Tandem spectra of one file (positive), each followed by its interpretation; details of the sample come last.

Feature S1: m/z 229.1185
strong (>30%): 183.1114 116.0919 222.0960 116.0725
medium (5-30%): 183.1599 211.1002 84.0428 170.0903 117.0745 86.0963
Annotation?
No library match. Formula: undetermined. Small ions: 116.0725 C5H10NO2+, 86.0963 C5H12N+. Possible markers: 86.0963 (leucine or isoleucine immonium). It comes off at 1.2 min.

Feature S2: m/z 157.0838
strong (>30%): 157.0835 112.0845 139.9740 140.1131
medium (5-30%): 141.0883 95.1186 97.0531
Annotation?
Best ion formula, uncertain: C6H14NaO3+. A better scan would help confirm this. It comes off at 1.2 min.

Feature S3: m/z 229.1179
strong (>30%): 229.1193 [precursor] 183.1129 [C9H15N2O2+ (CH2O2 lost)] 118.0867 [C5H12NO2+ (C5H5NO2 lost)] 116.0719 [C5H10NO2+ (C5H7NO2 lost)]
medium (5-30%): 84.0483 184.1108 155.1168 [C8H15N2O+ (C2H2O3 lost)] 86.0982 [C5H12N+ (C5H5NO4 lost)] 169.1178 168.1068
Annotation?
Likely formula C10H16N2O4 ([M+H]+, ion C10H17N2O4+). It comes off at 1.2 min.
Possible structures for C10H16N2O4 [M+H]+ (probability): Pyroglutamylvaline, CC(C)C(NC(=O)C1CCC(=O)N1)C(=O)O 0.43 | other 0.57

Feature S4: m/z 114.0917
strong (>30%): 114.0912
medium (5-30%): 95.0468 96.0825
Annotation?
Composition C6H12NO+; not identified further. A better scan would help confirm this. It comes off at 1.2 min.

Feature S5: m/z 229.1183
strong (>30%): 183.1125 [C9H15N2O2+ (CH2O2 lost)] 229.1197 [precursor] 116.0696 [C5H10NO2+ (C5H7NO2 lost)]
medium (5-30%): 86.0963 [C5H12N+ (C5H5NO4 lost)] 118.0872 [C5H12NO2+ (C5H5NO2 lost)] 132.1010 [C6H14NO2+ (C4H3NO2 lost)] 149.0574 [C4H9N2O4+ (C6H8 lost)] 213.1608 177.1274 186.1149
Best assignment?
Likely formula C10H16N2O4 ([M+H]+, ion C10H17N2O4+). It comes off at 1.2 min.
Possible structures for C10H16N2O4 [M+H]+ (probability): Pyroglutamylvaline, CC(C)C(NC(=O)C1CCC(=O)N1)C(=O)O 0.43 | other 0.57

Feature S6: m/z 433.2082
strong (>30%): 188.0707 [C11H10NO2+] 205.0987 [C11H13N2O2+]
medium (5-30%): 189.0762 159.0895 231.1691 227.0844 [C18H11+] 206.1008 145.1023 [C11H13+] 147.0591 189.0442
Identity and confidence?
Best ion formula, uncertain: C26H29N2O4+. A better scan would help confirm this. It comes off at 1.2 min.

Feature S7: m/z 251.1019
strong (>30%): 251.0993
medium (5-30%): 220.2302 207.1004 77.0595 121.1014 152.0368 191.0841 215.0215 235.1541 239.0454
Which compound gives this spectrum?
Best ion formula, uncertain: C10H16N2NaO4+. Another ion of the same compound would help confirm this. It comes off at 1.3 min.

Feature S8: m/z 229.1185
strong (>30%): 229.1179 [precursor] 183.1135 [C9H15N2O2+ (CH2O2 lost)]
medium (5-30%): 116.0718 [C5H10NO2+ (C5H7NO2 lost)] 86.0967 [C5H12N+ (C5H5NO4 lost)] 84.0440 [C4H6NO+ (C6H11NO3 lost)] 118.0899 211.1123 185.1669 185.1284 [C9H17N2O2+ (CO2 lost)] 132.1069
Best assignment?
Likely formula C10H16N2O4 ([M+H]+, ion C10H17N2O4+). It comes off at 1.3 min.
Possible structures for C10H16N2O4 [M+H]+ (probability): Pyroglutamylvaline, CC(C)C(NC(=O)C1CCC(=O)N1)C(=O)O 0.32 | other 0.68

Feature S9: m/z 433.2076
strong (>30%): 205.0978 [C11H13N2O2+] 188.0711 [C11H10NO2+]
medium (5-30%): 189.0747 206.1005 170.0598 [C11H8NO+] 380.0972 205.0278 146.0562 [C4H8N3O3+] 229.1444 204.9137
Identity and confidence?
Best ion formula, uncertain: C21H29N4O6+. It comes off at 1.3 min.

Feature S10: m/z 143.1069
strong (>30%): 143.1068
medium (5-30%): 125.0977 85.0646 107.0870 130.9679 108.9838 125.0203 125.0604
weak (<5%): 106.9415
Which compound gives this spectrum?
Likely formula C8H14O2 ([M+H]+, ion C8H15O2+). It comes off at 1.3 min.

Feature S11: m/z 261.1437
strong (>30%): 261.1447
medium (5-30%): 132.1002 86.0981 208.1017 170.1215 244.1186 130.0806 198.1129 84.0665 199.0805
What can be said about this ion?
Composition C11H21N2O5+; not identified further. A better scan would help confirm this. It comes off at 1.3 min.

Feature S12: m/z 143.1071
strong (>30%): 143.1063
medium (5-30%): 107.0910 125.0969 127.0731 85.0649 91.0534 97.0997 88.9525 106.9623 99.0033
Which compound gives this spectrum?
Likely formula C8H14O2 ([M+H]+, ion C8H15O2+). It comes off at 1.3 min.

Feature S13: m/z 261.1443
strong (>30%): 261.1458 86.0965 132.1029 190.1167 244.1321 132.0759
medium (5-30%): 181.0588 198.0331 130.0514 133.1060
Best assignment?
Composition C11H21N2O5+; not identified further. A better scan would help confirm this. It comes off at 1.3 min.

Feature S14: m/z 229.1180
strong (>30%): 229.1174 [precursor] 183.1136 [C9H15N2O2+ (CH2O2 lost)] 118.0864 [C5H12NO2+ (C5H5NO2 lost)] 116.0698 [C5H10NO2+ (C5H7NO2 lost)] 211.1119
medium (5-30%): 184.1121 84.0467 169.0884 115.0919 151.0588
Identity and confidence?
Likely Pyroglutamylvaline, CC(C)C(NC(=O)C1CCC(=O)N1)C(=O)O or a close isomer (C10H16N2O4, [M+H]+). It comes off at 1.3 min.
Possible structures for C10H16N2O4 [M+H]+ (probability): Pyroglutamylvaline, CC(C)C(NC(=O)C1CCC(=O)N1)C(=O)O 0.43 | other 0.57

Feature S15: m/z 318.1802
strong (>30%): 205.0991 188.0702 [C11H10NO2+ (C6H14N2O lost)] 170.0610 [C11H8NO+ (C6H16N2O2 lost)]
medium (5-30%): 206.0974 [C15H12N+ (C2H12N2O3 lost)] 189.0711 146.0602 [C9H8NO+ (C8H16N2O2 lost)] 187.0291 190.0836 202.1242 [C13H16NO+ (C4H8N2O2 lost)] 159.0480
Annotation?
Best ion formula, uncertain: C17H24N3O3+. It comes off at 1.4 min.
Possible structures for C17H23N3O3 [M+H]+ (probability): H-ile-trp-oh, CCC(C)C(N)C(=O)NC(Cc1c[nH]c2ccccc12)C(=O)O 0.17 | 2-(6-aminohexanoylamino)-3-(1H-indol-3-yl)propanoic acid, NCCCCCC(=O)NC(Cc1c[nH]c2ccccc12)C(=O)O (in silico) 0.05 | Leu-Trp, CC(C)CC(N)C(=O)NC(Cc1c[nH]c2ccccc12)C(=O)O 0.03 | other 0.75

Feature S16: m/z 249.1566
strong (>30%): 136.0736 [C6H11NNaO+ (C6H11NO lost)]
medium (5-30%): 154.0874 [C8H12NO2+ (C4H10NNa lost)] 249.1553 [precursor] 114.0914 [C6H12NO+ (C6H10NNaO lost)] 166.0630 216.0012 136.1403 247.1025 230.1240 136.0974
What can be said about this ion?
Composition C12H22N2NaO2+; not identified further. A better scan would help confirm this. It comes off at 1.4 min.

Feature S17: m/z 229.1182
strong (>30%): 229.1173 [precursor] 183.1143 [C9H15N2O2+ (CH2O2 lost)] 86.0971 [C5H12N+ (C5H5NO4 lost)]
medium (5-30%): 118.0861 [C5H12NO2+ (C5H5NO2 lost)] 114.0934 116.0729 115.0972 127.0527 211.0892 184.1210
What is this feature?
Likely formula C10H16N2O4 ([M+H]+, ion C10H17N2O4+). Class: Carboxylic acids and derivatives. It comes off at 1.4 min.
Possible structures for C10H16N2O4 [M+H]+ (probability): Pyroglutamylvaline, CC(C)C(NC(=O)C1CCC(=O)N1)C(=O)O 0.21 | other 0.79

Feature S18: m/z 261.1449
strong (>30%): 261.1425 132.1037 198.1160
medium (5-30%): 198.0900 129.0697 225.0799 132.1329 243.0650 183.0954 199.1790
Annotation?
Composition C11H21N2O5+; not identified further. A better scan would help confirm this. It comes off at 1.4 min.

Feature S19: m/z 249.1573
strong (>30%): 136.0727 [C6H11NNaO+ (C6H11NO lost)]
medium (5-30%): 137.0749 233.1142 137.0959 [C9H13O+ (C3H9N2NaO lost)] 135.9998 114.0902 [C6H12NO+ (C6H10NNaO lost)] 135.8907 136.1137 [C9H14N+ (C3H8NNaO2 lost)] 154.0831 [C6H13NNaO2+ (C6H9N lost)] 233.0514
Best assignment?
Composition C12H22N2NaO2+; not identified further. A better scan would help confirm this. It comes off at 1.4 min.

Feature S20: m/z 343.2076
strong (>30%): 183.0986 [C8H16NaO3+ (C8H16O3 lost)] 114.0926
medium (5-30%): 105.0350 [C7H5O+] 163.0656 254.0598 201.0977 232.1772 229.1557 229.1798 [C13H25O3+ (C3H7NaO3 lost)] 230.1637
Which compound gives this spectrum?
Composition C16H32NaO6+; not identified further. A better scan would help confirm this. It comes off at 1.4 min.

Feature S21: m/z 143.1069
strong (>30%): 143.1075 [precursor] 125.0967 [C8H13O+ (H2O lost)]
medium (5-30%): 107.0848 [C8H11+ (2 H2O lost)] 97.1034 126.0558 81.0701 [C6H9+ (C2H6O2 lost)] 83.0881 126.1007 131.0365 107.0240
Identity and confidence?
Likely formula C8H14O2 ([M+H]+, ion C8H15O2+). A better scan would help confirm this. It comes off at 1.5 min.
Possible structures for C8H14O2 [M+H]+ (probability): gamma-Octanolactone, CCCCC1CCC(=O)O1 0.30 | octane-2,7-dione, CC(=O)CCCCC(C)=O 0.03 | 1,4-dimethyl-7-oxabicyclo[2.2.1]heptan-2-ol, CC12CCC(C)(O1)C(O)C2 0.03 | other 0.64

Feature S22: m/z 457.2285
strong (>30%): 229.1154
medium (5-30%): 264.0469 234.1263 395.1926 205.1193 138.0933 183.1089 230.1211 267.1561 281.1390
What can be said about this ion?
Possibly a dimer of the ion at 229.1154. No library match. Formula: undetermined. Small ions: 138.0933 C8H12NO+. It comes off at 1.5 min.

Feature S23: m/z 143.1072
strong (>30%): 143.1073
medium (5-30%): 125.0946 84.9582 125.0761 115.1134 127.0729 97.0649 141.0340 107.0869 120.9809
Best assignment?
Likely formula C8H14O2 ([M+H]+, ion C8H15O2+). It comes off at 1.5 min.

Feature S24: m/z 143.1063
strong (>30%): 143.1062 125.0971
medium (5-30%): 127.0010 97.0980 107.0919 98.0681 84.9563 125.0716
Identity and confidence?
Composition C8H15O2+; not identified further. A better scan would help confirm this. It comes off at 1.6 min.

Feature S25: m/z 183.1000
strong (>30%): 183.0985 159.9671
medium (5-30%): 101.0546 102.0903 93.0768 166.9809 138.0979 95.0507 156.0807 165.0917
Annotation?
Best ion formula, uncertain: C8H16NaO3+. A better scan would help confirm this. It comes off at 1.6 min.

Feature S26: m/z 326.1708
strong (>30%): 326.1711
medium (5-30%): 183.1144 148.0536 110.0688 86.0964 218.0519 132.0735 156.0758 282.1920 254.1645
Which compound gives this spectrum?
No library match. Formula: undetermined. Small ions: 86.0964 C5H12N+. Possible markers: 86.0964 (leucine or isoleucine immonium). It comes off at 1.8 min.

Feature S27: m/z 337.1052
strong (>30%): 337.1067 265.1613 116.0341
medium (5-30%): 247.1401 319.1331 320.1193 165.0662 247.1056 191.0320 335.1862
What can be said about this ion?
Best ion formula, uncertain: C18H18NaO5+. Another ion of the same compound would help confirm this. Much of the strong signal is not assigned to this ion. It comes off at 1.8 min.

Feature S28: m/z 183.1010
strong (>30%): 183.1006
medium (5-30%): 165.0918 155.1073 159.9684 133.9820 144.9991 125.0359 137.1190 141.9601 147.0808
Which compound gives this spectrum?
Best ion formula, uncertain: C10H15O3+. It comes off at 1.9 min.

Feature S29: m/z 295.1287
strong (>30%): 166.0846 [C9H12NO2+ (C5H7NO3 lost)] 295.1318 [precursor] 120.0790 [C8H10N+ (C6H9NO5 lost)] 232.0970 [C13H14NO3+ (CH5NO2 lost)] 136.0761 [C8H10NO+ (C6H9NO4 lost)]
medium (5-30%): 167.0890 277.1194 [C14H17N2O4+ (H2O lost)] 97.1021 [C7H13+ (C7H6N2O5 lost)] 186.0849 110.0696
Annotation?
[M+H]+ of C14H18N2O5; best candidate, uncertain: Glutamylphenylalanine, NC(CCC(=O)NC(Cc1ccccc1)C(=O)O)C(=O)O. Class: Carboxylic acids and derivatives. It comes off at 1.9 min.
Possible structures for C14H18N2O5 [M+H]+ (probability): Glutamylphenylalanine, NC(CCC(=O)NC(Cc1ccccc1)C(=O)O)C(=O)O 0.62 | 4-amino-4-[(1-carboxy-2-phenylethyl)carbamoyl]butanoic acid, NC(CCC(=O)O)C(=O)NC(Cc1ccccc1)C(=O)O 0.03 | other 0.35

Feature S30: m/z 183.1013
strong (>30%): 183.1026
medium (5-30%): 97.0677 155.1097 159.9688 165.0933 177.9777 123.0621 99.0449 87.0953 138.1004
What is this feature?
Best ion formula, uncertain: C10H15O3+. It comes off at 1.9 min.

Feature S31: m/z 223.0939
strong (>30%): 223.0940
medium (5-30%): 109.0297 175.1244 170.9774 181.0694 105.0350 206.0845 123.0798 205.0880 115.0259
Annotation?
Composition C10H16NaO4+; not identified further. A better scan would help confirm this. It comes off at 1.9 min.

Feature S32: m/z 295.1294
strong (>30%): 166.0863 [C9H12NO2+ (C5H7NO3 lost)] 295.1301 [precursor] 120.0813 [C8H10N+ (C6H9NO5 lost)] 278.1034 [C14H16NO5+ (NH3 lost)] 121.0874 [C5H13O3+ (C9H6N2O2 lost)] 232.0935 137.0842
medium (5-30%): 279.1092 139.0522 [C6H7N2O2+ (C8H12O3 lost)] 275.0947
What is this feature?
[M+H]+ of C14H18N2O5; best candidate, uncertain: Glutamylphenylalanine, NC(CCC(=O)NC(Cc1ccccc1)C(=O)O)C(=O)O. It comes off at 1.9 min.
Possible structures for C14H18N2O5 [M+H]+ (probability): Glutamylphenylalanine, NC(CCC(=O)NC(Cc1ccccc1)C(=O)O)C(=O)O 0.62 | other 0.38

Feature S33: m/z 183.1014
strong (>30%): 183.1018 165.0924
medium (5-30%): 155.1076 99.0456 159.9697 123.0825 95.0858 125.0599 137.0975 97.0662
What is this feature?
Composition C10H15O3+; not identified further. It comes off at 1.9 min.

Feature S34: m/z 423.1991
strong (>30%): 223.0948 224.0949
medium (5-30%): 225.1103 217.0929 291.0825 [C13H16NaO6+ (C7H16O2 lost)] 139.0420 362.1108 412.1854 251.0913 214.1061
What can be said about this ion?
Best ion formula, uncertain: C20H32NaO8+. A better scan would help confirm this. It comes off at 1.9 min.

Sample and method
Organism or sample type: Homo sapiens
Mass spectrometer: maXis
Sample metadata: clinical group: healthy; time: Week 9; material: skin swab, chest; method: reverse phase C18, positive ESI, Maxis Impact II
Dataset: Lululemon clothes study
